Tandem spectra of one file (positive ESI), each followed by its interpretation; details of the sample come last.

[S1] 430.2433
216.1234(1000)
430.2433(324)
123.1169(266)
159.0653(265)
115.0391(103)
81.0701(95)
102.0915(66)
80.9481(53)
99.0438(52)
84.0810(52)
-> [M+H]+ of C21H35NO8, probably COC(=O)CCC(=O)OCCN1C(C)(C)CC(OC(=O)CCC(=O)OC)CC1(C)C. Likely class: Carboxylic acids and derivatives. Estimated probability 0.78. RT 133 s.
Annotated peaks: 430.2433 precursor | 216.1234 C10H18NO4+ | 159.0653 C7H11O4+ | 123.1169 C9H15+ | 115.0391 C5H7O3+ | 102.0915 C5H12NO+ | 99.0438 C5H7O2+ | 84.0810 C5H10N+ tetrahydropyridinium (piperidine type) | 81.0701 C6H9+
Ranked candidates for C21H35NO8 [M+H]+: COC(=O)CCC(=O)OCCN1C(C)(C)CC(OC(=O)CCC(=O)OC)CC1(C)C (0.78) | none of these (0.22)

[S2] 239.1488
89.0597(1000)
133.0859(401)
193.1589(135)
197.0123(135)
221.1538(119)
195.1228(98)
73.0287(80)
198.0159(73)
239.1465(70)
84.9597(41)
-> Tentatively pentaethylene glycol, OCCOCCOCCOCCOCCO (C10H22O6, [M+H]+). Estimated probability 0.52. RT 134 s.
Annotated peaks: 239.1465 precursor | 195.1228 C8H19O5+ | 133.0859 C6H13O3+ | 89.0597 C4H9O2+ | 73.0287 C3H5O2+
Ranked candidates for C10H22O6 [M+H]+: pentaethylene glycol, OCCOCCOCCOCCOCCO (0.52) | 2-[2-[1-[2-(2-hydroxyethoxy)ethoxy]ethoxy]ethoxy]ethanol, CC(OCCOCCO)OCCOCCO (0.04) | none of these (0.44)

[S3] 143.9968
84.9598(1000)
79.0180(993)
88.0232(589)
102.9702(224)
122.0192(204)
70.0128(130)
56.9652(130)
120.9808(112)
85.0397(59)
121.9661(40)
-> Small ions: 79.0180 C5H3O+. RT 135 s.

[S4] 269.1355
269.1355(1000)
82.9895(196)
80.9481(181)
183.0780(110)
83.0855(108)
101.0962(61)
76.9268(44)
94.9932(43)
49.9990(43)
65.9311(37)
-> Likely formula C12H22O5 ([M+Na]+, ion C12H22NaO5+). This ion alone may not settle the call. Estimated probability 0.89. RT 135 s.
Annotated peaks: 269.1355 precursor | 101.0962 C6H13O+ | 83.0855 C6H11+

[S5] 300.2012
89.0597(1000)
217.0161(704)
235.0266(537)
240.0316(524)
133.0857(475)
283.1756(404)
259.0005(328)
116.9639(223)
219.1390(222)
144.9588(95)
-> Ion formula probably C12H30NO7+. A better scan would help confirm this. Some main peaks are unassigned, so the spectrum may be mixed. RT 137 s.

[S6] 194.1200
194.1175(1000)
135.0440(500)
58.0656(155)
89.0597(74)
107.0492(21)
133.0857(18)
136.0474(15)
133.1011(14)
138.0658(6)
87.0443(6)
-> Likely formula C11H15NO2 ([M+H]+, ion C11H16NO2+). Estimated probability 0.84. RT 137 s.
Annotated peaks: 194.1175 precursor | 135.0440 C8H7O2+ | 107.0492 C7H7O+ | 58.0656 C3H8N+
Ranked candidates for C11H15NO2 [M+H]+: Butyl 4-aminobenzoate, CCCCOC(=O)c1ccc(N)cc1 (0.20) | pentyl pyridine-4-carboxylate, CCCCCOC(=O)c1ccncc1 (0.04) | none of these (0.76)

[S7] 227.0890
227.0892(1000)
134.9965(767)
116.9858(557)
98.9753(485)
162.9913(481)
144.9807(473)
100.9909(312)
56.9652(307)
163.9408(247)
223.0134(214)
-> The ion is C9H16NaO5+. This ion alone may not settle the call. Some main peaks are unassigned, so the spectrum may be mixed. RT 138 s.

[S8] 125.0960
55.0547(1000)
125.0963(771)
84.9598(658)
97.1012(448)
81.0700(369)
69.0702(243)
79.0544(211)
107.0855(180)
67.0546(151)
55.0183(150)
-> Likely formula C8H12O ([M+H]+, ion C8H13O+). Estimated probability 0.79. RT 140 s.
Annotated peaks: 125.0963 precursor | 107.0855 C8H11+ | 97.1012 C7H13+ | 81.0700 C6H9+ | 79.0544 C6H7+ | 69.0702 C5H9+ | 67.0546 C5H7+ | 55.0547 C4H7+ | 55.0183 C3H3O+

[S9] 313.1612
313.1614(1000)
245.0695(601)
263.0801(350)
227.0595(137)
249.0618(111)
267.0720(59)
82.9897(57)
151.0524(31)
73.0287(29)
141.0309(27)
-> The ion is C14H26NaO6+. This ion alone may not settle the call. Some main peaks are unassigned, so the spectrum may be mixed. RT 140 s.

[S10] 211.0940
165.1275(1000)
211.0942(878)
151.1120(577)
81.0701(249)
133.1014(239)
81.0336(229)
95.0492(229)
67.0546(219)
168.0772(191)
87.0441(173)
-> The ion is C9H16NaO4+. This ion alone may not settle the call. RT 141 s.

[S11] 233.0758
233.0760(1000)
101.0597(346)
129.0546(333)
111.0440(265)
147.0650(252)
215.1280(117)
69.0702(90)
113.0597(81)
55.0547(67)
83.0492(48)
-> Ranked ion formulas (unconfirmed): C8H13N2O6+ (score 0.86, explains 87%). The first would be C8H12N2O6 as [M+H]+. Assuming C8H13N2O6+: main product ions: 147.0650 C6H11O4+, 129.0546 C6H9O3+, 113.0597 C6H9O2+, 111.0440 C6H7O2+, 101.0597 C5H9O2+, 83.0492 C5H7O+, 69.0702 C5H9+, 55.0547 C4H7+. RT 141 s.

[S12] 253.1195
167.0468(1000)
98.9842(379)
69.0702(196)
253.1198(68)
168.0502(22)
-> Ion formula probably C10H22O5P+. Likely class: Organic phosphoric acids and derivatives. Estimated probability 0.71. RT 142 s.
Annotated peaks: 253.1198 precursor | 167.0468 C5H12O4P+ | 98.9842 H4O4P+ | 69.0702 C5H9+
Ranked candidates for C10H21O5P [M+H]+: CC(C)(CO)COP1(=O)OCC(C)(C)CO1 (in silico) (0.14) | CCC(OP1(=O)OCC(C)(C)CO1)C(C)O (0.07) | none of these (0.79)

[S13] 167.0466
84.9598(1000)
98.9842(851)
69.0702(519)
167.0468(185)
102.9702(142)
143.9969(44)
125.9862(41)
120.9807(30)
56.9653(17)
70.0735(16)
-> Ion formula probably C10H8NaO+. This ion alone may not settle the call. Some main peaks are unassigned, so the spectrum may be mixed. RT 142 s.

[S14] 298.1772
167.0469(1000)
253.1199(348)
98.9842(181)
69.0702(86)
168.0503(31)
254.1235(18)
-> Ion formula probably C17H25NNaO2+. This ion alone may not settle the call. Estimated probability 0.62. RT 143 s.
Annotated peaks: 253.1199 C15H18NaO2+ | 167.0469 C10H8NaO+ | 69.0702 C5H9+

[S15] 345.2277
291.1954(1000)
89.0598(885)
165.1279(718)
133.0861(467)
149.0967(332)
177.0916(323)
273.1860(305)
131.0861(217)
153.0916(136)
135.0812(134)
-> Ion formula probably C18H33O6+. Estimated probability 0.58. RT 145 s.
Annotated peaks: 291.1954 C18H27O3+ | 273.1860 C18H25O2+ | 177.0916 C11H13O2+ | 165.1279 C11H17O+ | 153.0916 C9H13O2+ | 149.0967 C10H13O+ | 135.0812 C9H11O+ | 133.0861 C6H13O3+ | 131.0861 C10H11+ | 89.0598 C4H9O2+
Ranked candidates for C18H32O6 [M+H]+: delta14-9-PhytoF, CCC(O)C=CC(O)C1CC(O)C(CCCCCCCC(=O)O)O1 (0.18) | FA 18:2+4O, CCC(O)C1CC(O)C(C=CC(O)CCCCCCCC(=O)O)O1 (0.06) | delta14-10-PhytoF, CCC(O)C=CC1OC(C(O)CCCCCCCC(=O)O)CC1O (0.05) | none of these (0.71)

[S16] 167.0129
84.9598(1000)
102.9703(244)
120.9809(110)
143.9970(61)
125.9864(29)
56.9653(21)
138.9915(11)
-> Likely inorganic or metal-containing ion. Estimated probability 0.80. RT 147 s.

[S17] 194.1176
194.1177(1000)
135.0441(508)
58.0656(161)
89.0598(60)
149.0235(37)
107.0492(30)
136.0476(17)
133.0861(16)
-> Likely formula C11H16NO2 ([M]+, ion C11H16NO2+). Estimated probability 0.87. RT 148 s.
Annotated peaks: 194.1177 precursor | 135.0441 C8H7O2+ | 107.0492 C7H7O+ | 58.0656 C3H8N+
Ranked candidates for C11H16NO2 [M]+: (4-carboxyphenyl)methyl-trimethylazanium, C[N+](C)(C)Cc1ccc(C(=O)O)cc1 (0.57) | (3-carboxyphenyl)methyl-trimethylazanium, C[N+](C)(C)Cc1cccc(C(=O)O)c1 (0.06) | none of these (0.37)

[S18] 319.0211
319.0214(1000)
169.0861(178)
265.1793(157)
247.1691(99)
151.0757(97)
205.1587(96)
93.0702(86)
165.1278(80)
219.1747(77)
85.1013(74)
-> Small ions: 93.0702 C7H9+, 85.1013 C6H13+. RT 149 s.

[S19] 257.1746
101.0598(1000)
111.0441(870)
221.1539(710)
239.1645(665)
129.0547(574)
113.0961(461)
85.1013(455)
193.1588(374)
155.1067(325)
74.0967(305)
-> Likely formula C14H24O4 ([M+H]+, ion C14H25O4+). Estimated probability 0.89. RT 149 s.
Annotated peaks: 239.1645 C14H23O3+ | 221.1539 C14H21O2+ | 193.1588 C13H21O+ | 155.1067 C9H15O2+ | 129.0547 C6H9O3+ | 113.0961 C7H13O+ | 111.0441 C6H7O2+ | 101.0598 C5H9O2+ | 85.1013 C6H13+
Ranked candidates for C14H24O4 [M+H]+: CCCCCCC(=O)CC(=O)CCCCC(=O)O (in silico) (0.13) | none of these (0.87)

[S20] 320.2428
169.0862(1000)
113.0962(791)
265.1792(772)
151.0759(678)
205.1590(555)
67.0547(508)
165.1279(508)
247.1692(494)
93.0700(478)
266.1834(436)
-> Ion formula probably C16H34NO5+. This ion alone may not settle the call. Estimated probability 0.78. RT 149 s.
Annotated peaks: 205.1590 C14H21O+ | 169.0862 C9H13O3+ | 165.1279 C11H17O+ | 151.0759 C9H11O2+ | 113.0962 C7H13O+ | 93.0700 C7H9+ | 67.0547 C5H7+

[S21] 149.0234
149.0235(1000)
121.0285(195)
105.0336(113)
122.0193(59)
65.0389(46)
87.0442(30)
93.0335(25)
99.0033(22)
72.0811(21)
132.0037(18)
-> The ion is C8H5O3+. A better scan would help confirm this. Estimated probability 0.97. RT 150 s.
Annotated peaks: 149.0235 precursor | 121.0285 C7H5O2+ | 105.0336 C7H5O+ | 93.0335 C6H5O+ | 65.0389 C5H5+

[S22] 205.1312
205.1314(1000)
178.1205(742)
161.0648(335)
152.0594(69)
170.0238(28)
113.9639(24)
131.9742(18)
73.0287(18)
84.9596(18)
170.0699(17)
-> The ion is C10H18N2NaO+. A better scan would help confirm this. Estimated probability 0.92. RT 151 s.
Annotated peaks: 205.1314 precursor | 178.1205 C9H17NNaO+

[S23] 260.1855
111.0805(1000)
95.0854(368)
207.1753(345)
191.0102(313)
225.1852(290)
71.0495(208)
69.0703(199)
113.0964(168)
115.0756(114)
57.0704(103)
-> Ion formula probably C13H26NO4+. Estimated probability 0.84. RT 152 s.
Annotated peaks: 115.0756 C6H11O2+ | 113.0964 C7H13O+ | 111.0805 C7H11O+ | 95.0854 C7H11+ | 71.0495 C4H7O+ | 69.0703 C5H9+ | 57.0704 C4H9+

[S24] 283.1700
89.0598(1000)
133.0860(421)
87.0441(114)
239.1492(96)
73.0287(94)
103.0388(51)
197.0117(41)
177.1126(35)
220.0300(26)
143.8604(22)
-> Small ions: 89.0598 C4H9O2+, 87.0441 C4H7O2+, 73.0287 C3H5O2+. RT 152 s.

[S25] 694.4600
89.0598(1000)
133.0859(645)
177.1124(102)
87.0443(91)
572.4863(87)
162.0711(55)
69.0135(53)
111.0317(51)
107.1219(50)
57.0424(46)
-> Likely formula C31H64O15 ([M+NH4]+, ion C31H68NO15+). Likely class: Organooxygen compounds. Estimated probability 0.83. RT 153 s.
Annotated peaks: 177.1124 C8H17O4+ | 133.0859 C6H13O3+ | 89.0598 C4H9O2+ | 87.0443 C4H7O2+

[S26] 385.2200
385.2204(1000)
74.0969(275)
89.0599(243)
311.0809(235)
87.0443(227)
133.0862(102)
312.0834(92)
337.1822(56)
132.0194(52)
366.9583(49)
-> Small ions: 133.0862 C6H13O3+, 89.0599 C4H9O2+, 87.0443 C4H7O2+, 74.0969 C4H12N+. RT 155 s.

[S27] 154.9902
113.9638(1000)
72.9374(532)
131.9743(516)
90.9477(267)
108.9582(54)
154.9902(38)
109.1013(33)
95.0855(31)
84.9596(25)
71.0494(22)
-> Likely inorganic or metal-containing ion. Estimated probability 0.80. RT 156 s.

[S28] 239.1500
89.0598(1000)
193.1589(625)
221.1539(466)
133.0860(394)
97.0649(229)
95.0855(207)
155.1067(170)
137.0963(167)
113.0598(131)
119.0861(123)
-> Tentatively pentaethylene glycol, OCCOCCOCCOCCOCCO (C10H22O6, [M+H]+). A better scan would help confirm this. Estimated probability 0.64. RT 157 s.
Annotated peaks: 155.1067 C9H15O2+ | 137.0963 C9H13O+ | 133.0860 C6H13O3+ | 119.0861 C9H11+ | 113.0598 C6H9O2+ | 97.0649 C6H9O+ | 95.0855 C7H11+ | 89.0598 C4H9O2+
Ranked candidates for C10H22O6 [M+H]+: pentaethylene glycol, OCCOCCOCCOCCOCCO (0.64) | none of these (0.36)

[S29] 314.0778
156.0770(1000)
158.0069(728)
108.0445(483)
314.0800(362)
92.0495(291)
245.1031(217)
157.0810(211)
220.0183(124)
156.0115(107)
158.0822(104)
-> Ion formula probably C18H13NNaO3+. This ion alone may not settle the call. RT 157 s.

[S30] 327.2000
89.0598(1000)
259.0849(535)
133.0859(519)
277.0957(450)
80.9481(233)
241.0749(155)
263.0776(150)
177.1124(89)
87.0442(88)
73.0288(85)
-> [M+H]+ of C14H30O8, probably heptaethylene glycol, OCCOCCOCCOCCOCCOCCOCCO. Some main peaks are unassigned, so the spectrum may be mixed. RT 158 s.

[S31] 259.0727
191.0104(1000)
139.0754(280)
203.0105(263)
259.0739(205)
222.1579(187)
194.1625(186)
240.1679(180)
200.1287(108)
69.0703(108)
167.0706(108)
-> Ranked ion formulas (unconfirmed): C11H16O5P+ (score 0.35, explains 58%). Precursor loses C4H8 to 203.0105, C5H8 to 191.0104. Small ions: 69.0703 C5H9+. RT 159 s.

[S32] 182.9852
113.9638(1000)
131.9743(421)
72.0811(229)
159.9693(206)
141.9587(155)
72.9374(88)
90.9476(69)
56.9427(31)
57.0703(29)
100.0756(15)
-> Likely inorganic or metal-containing ion. Estimated probability 0.80. RT 160 s.

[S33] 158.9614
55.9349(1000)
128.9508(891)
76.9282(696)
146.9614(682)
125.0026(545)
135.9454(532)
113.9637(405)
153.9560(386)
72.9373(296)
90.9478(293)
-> Likely inorganic or metal-containing ion. Estimated probability 0.80. RT 160 s.

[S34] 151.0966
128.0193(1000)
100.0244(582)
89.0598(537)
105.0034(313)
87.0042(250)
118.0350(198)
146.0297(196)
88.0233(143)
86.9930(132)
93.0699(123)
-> Likely formula C6H14O4 ([M+H]+, ion C6H15O4+). Some main peaks are unassigned, so the spectrum may be mixed. RT 164 s.

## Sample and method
Source given for the study: environmental samples
Acquired on: Q Exactive
Preparation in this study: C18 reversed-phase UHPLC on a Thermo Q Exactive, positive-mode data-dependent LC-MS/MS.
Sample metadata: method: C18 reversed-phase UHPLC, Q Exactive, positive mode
Data set: EMP 500 Metabolomics
